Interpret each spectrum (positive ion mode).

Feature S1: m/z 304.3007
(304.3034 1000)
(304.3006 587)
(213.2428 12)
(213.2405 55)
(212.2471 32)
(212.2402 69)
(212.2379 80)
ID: [M]+ of C21H38N; a weak lead is Benzododecinium, CCCCCCCCCCCC[N+](C)(C)Cc1ccccc1 or something close to it.

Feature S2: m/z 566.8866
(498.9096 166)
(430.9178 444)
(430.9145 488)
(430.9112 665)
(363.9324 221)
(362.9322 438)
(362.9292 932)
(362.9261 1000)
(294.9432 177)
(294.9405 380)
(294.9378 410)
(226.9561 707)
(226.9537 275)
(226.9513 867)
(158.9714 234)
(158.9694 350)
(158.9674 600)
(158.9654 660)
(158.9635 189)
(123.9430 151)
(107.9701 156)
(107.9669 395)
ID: Reads as inorganic or metal-containing ion.

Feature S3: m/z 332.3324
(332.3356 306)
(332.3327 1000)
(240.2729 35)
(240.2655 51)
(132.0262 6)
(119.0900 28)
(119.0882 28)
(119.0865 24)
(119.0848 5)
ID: Tentative composition C23H42N+.

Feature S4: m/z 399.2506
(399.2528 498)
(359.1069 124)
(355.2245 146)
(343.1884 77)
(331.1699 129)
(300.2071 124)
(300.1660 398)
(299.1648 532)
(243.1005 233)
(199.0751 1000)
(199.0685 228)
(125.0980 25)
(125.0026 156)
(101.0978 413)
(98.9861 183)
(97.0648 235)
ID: Composition C18H40O7P+; not identified further.

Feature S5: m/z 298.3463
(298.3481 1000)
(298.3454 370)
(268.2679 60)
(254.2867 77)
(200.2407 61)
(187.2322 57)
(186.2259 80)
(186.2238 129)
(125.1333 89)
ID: Tentative composition C20H44N+.

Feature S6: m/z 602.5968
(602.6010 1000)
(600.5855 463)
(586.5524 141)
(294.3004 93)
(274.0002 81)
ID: Reads as inorganic or metal-containing ion.

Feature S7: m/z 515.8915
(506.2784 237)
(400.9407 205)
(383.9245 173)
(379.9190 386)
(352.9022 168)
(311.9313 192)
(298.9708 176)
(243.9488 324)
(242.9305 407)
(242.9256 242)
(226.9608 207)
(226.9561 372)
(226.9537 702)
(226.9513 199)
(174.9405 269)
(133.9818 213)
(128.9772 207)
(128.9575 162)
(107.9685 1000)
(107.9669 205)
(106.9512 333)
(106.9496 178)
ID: Reads as inorganic or metal-containing ion.

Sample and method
MS platform: timsTOF fleX
Study design: Raw timsTOF fleX data were converted to open formats (mzML, imzML) with the TIMSCONVERT workflow to preserve ion mobility data. Samples include extracts from Penicillium atramentosum and Vibrio cholerae, alongside a methanol solvent control.
This injection: run type: blank; method: timsTOF fleX
Project: TIMSCONVERT Raw Data LC-TIMS-MS/MS MALDI-TIMS-qTOF-DD MAALDI-TIMS-qTOF-IMS
